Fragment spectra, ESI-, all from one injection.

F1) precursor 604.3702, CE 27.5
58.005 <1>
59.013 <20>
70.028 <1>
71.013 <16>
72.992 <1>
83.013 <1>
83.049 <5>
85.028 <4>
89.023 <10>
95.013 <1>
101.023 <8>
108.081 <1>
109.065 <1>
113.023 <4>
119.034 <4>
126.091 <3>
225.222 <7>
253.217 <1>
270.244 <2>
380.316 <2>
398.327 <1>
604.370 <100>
Unassigned.

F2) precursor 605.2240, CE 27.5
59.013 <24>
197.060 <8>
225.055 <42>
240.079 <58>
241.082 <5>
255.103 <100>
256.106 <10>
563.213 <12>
Tentative composition C30H37O13-.
Assigned peaks: 563.213: C28H35O12- (C2H2O lost); 255.103: C16H15O3-; 240.079: C15H12O3-•; 225.055: C14H9O3-; 197.060: C13H9O2-

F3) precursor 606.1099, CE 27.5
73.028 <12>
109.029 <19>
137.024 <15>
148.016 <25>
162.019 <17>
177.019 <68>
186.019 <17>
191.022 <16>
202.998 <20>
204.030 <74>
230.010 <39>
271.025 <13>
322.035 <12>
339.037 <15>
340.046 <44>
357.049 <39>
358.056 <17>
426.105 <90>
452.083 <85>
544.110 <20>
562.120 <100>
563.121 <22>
Mass differences fit CO2 to 562.120. Candidate ion formulas, none certain: C18H30N3O16P2-, score 0.37.

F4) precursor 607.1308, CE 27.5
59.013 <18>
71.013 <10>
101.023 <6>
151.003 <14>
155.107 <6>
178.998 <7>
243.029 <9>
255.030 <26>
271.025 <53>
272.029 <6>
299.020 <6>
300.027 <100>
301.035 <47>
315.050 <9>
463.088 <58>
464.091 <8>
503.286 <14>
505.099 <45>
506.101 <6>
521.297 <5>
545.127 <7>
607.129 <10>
[M-H]- of C27H28O16; a weak lead is CC(O)(CC(=O)O)CC(=O)OCC1OC(Oc2c(-c3ccc(O)c(O)c3)oc3cc(O)cc(O)c3c2=O)C(O)C(O)C1O or something close to it. Likely class: Flavonoids.
Possible structures for C27H28O16 [M-H]- (probability): 0.29 CC(O)(CC(=O)O)CC(=O)OCC1OC(Oc2c(-c3ccc(O)c(O)c3)oc3cc(O)cc(O)c3c2=O)C(O)C(O)C1O; 0.71 something else
Assigned peaks: 607.129: C27H27O16- (precursor); 505.099: C23H21O13- (C4H6O3 lost); 463.088: C21H19O12- (C6H8O4 lost); 315.050: C16H11O7-; 301.035: C15H9O7-; 300.027: C15H8O7-•; 243.029: C13H7O5-; 155.107: C9H15O2-

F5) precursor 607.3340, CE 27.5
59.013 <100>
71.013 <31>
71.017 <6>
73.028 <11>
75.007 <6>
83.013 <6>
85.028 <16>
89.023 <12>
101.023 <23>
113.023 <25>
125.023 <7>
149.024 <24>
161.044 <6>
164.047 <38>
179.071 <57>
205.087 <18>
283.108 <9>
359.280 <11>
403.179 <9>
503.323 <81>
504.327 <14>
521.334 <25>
Mass differences fit C3H2O3 to 521.334. Candidate ion formulas, none certain: C30H47N4O9-, score 0.10.

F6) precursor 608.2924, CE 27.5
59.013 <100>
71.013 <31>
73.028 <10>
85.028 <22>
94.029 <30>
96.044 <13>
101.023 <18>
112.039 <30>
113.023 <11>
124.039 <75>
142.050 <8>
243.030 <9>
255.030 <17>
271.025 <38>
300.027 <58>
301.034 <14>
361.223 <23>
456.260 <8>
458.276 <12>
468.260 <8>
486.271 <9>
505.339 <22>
Not annotated.

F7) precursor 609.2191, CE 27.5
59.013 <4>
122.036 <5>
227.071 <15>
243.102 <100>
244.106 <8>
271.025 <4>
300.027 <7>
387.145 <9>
Tentative composition C29H37O14-.
Assigned peaks: 387.145: C21H23O7-; 243.102: C15H15O3-; 227.071: C14H11O3-

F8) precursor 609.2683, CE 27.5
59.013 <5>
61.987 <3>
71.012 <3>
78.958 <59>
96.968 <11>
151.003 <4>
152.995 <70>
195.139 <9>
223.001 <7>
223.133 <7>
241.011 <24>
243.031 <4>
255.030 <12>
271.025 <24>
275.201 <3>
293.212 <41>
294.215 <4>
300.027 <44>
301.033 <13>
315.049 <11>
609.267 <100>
A weak lead: LPI 18:3;O, C27H47O13P, [M-H]-.
Assigned peaks: 609.267: C27H46O13P- (precursor); 315.049: C9H16O10P-; 300.027: C15H8O7-•; 293.212: C18H29O3-; 275.201: C18H27O2-; 243.031: C13H7O5-; 241.011: C6H10O8P-; 223.133: C13H19O3-; 223.001: C6H8O7P-; 195.139: C12H19O2-; 152.995: C3H6O5P-

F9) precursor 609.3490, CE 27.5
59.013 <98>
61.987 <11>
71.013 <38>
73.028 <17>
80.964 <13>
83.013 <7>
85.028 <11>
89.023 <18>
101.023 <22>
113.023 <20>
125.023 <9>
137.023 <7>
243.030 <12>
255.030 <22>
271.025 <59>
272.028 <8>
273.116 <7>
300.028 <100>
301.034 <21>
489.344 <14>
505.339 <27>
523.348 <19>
Ion formula C29H53O13-; adduct and structure open.

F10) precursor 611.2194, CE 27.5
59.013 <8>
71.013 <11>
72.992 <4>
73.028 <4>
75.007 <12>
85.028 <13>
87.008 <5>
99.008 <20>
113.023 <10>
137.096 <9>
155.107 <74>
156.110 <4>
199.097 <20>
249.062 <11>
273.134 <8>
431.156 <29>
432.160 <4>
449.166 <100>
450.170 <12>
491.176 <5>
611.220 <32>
Mass differences fit C6H10O5 to 449.166, C6H12O6 to 431.156.

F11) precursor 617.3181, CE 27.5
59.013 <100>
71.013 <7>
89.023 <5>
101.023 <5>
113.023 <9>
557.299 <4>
Candidate ion formulas, none certain: C31H45N4O9-, score 0.10.

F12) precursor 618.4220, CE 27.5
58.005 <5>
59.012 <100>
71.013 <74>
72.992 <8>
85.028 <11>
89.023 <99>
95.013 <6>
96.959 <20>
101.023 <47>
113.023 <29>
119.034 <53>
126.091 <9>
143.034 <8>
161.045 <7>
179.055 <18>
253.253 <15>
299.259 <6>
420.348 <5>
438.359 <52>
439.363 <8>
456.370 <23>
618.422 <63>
Ion formula C32H60NO10-; adduct and structure open.

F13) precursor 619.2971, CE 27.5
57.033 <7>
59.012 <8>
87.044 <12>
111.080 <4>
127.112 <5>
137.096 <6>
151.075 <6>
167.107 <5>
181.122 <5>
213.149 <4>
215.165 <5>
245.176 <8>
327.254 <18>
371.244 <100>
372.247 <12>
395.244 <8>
Candidate ion formulas, none certain: C30H43N4O10-, score 0.08.

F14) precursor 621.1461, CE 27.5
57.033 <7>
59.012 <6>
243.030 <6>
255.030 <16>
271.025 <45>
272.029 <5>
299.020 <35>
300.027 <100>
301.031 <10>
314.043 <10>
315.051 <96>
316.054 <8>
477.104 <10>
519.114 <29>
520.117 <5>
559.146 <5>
[M-H]- of C28H30O16; a weak lead is COc1cc(-c2oc3cc(O)cc(O)c3c(=O)c2OC2OC(COC(=O)CC(C)(O)CC(=O)O)C(O)C(O)C2O)ccc1O or something close to it.
Assigned peaks: 559.146: C27H27O13- (CH2O3 lost); 519.114: C24H23O13- (C4H6O3 lost); 477.104: C22H21O12- (C6H8O4 lost); 315.051: C16H11O7-; 300.027: C15H8O7-•; 243.030: C13H7O5-

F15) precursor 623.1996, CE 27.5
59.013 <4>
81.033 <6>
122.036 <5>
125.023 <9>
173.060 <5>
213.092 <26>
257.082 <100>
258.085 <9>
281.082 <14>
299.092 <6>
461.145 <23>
Tentative composition C29H35O15-.
Assigned peaks: 461.145: C23H25O10- (C6H10O5 lost); 299.092: C17H15O5-; 281.082: C17H13O4-; 257.082: C15H13O4-; 213.092: C14H13O2-; 173.060: C11H9O2-; 125.023: C6H5O3-

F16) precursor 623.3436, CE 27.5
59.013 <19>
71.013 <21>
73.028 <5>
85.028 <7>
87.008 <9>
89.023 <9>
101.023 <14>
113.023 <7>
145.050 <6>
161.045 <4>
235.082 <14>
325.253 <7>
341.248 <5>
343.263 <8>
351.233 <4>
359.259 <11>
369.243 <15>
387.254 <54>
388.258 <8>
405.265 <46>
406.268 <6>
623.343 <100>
Candidate ion formulas, none certain: C34H47N4O7-, score 0.20.

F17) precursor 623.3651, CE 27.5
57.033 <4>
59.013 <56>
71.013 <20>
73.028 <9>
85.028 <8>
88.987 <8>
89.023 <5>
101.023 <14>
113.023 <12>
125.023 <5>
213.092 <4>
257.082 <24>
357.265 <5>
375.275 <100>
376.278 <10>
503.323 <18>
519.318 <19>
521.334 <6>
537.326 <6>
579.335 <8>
Tentative composition C31H51N4O9-.
Assigned peaks: 521.334: C27H45N4O6- (C4H6O3 lost); 519.318: C27H43N4O6- (C4H8O3 lost); 257.082: C15H13O4-; 213.092: C14H13O2-; 113.023: C3H3N3O2-•

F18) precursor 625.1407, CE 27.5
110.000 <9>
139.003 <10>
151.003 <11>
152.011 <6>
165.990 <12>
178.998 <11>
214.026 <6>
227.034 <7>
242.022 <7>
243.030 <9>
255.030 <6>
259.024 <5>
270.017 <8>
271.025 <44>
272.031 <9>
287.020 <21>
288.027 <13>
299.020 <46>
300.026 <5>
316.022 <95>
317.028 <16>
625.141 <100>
[M-H]- of C27H30O17; probably myricetin-3-rutinoside, CC1OC(OCC2OC(Oc3c(-c4cc(O)c(O)c(O)c4)oc4cc(O)cc(O)c4c3=O)C(O)C(O)C2O)C(O)C(O)C1O or a near isomer. Likely class: Flavonoids.
Assigned peaks: 625.141: C27H29O17- (precursor); 316.022: C15H8O8-•; 288.027: C14H8O7-•; 259.024: C13H7O6-; 243.030: C13H7O5-; 227.034: C13H7O4-

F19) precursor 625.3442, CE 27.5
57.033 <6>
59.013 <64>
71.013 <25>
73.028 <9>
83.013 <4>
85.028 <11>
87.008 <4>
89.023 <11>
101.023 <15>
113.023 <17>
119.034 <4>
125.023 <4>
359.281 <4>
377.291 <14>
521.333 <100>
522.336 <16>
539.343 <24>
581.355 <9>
Mass differences fit C3H2O3 to 539.343. Candidate ion formulas, none certain: C30H49N4O10-, score 0.12.

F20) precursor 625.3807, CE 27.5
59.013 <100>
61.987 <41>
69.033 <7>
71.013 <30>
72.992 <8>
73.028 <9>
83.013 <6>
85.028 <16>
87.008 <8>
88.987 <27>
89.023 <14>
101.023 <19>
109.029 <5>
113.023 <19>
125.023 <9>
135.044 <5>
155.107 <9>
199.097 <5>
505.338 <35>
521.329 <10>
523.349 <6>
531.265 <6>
Tentative composition C31H53N4O9-.
Assigned peaks: 523.349: C27H47N4O6- (C4H6O3 lost); 199.097: C10H15O4-; 155.107: C9H15O2-; 125.023: C6H5O3-; 113.023: C3H3N3O2-•; 109.029: C6H5O2-

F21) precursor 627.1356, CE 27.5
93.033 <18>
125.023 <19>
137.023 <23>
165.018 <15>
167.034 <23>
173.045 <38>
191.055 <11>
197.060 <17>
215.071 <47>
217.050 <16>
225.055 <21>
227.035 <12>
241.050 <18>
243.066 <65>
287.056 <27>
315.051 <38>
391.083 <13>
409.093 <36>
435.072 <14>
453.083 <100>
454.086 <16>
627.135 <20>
[M-H]- of C30H28O15; a weak lead is O=C(C=Cc1cc(O)c(O)c2c(=O)c(O)cc(C3Oc4cc(O)cc(O)c4CC3O)cc12)OC1CC(O)(C(=O)O)CC(O)C1O or something close to it.
Possible structures for C30H28O15 [M-H]- (probability): 0.18 O=C(C=Cc1cc(O)c(O)c2c(=O)c(O)cc(C3Oc4cc(O)cc(O)c4CC3O)cc12)OC1CC(O)(C(=O)O)CC(O)C1O; 0.82 something else
Assigned peaks: 627.135: C30H27O15- (precursor); 453.083: C23H17O10- (C7H10O5 lost); 435.072: C23H15O9- (C7H12O6 lost); 409.093: C22H17O8-; 391.083: C22H15O7-; 315.051: C16H11O7-; 287.056: C15H11O6-; 243.066: C14H11O4-; 241.050: C14H9O4-; 227.035: C13H7O4-; 225.055: C14H9O3-; 217.050: C12H9O4-; 215.071: C13H11O3-; 197.060: C13H9O2-; 191.055: C7H11O6-; 173.045: C7H9O5-; 167.034: C8H7O4-; 165.018: C8H5O4-; 137.023: C7H5O3-; 125.023: C6H5O3-

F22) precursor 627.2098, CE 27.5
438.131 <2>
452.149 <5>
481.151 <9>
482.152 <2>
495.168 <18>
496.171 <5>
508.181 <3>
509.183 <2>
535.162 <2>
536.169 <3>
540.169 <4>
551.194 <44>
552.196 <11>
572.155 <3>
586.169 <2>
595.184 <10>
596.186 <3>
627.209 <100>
Mass differences fit CH4O to 595.184, C5H8O4 to 495.168, C6H10O4 to 481.151.

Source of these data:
Source given for the study: Dioscorea bulbifera
Mass spectrometer: Q Exactive
Study: Reference metabolome of Dioscorea bulbifera, several tissues, redundant spectra removed
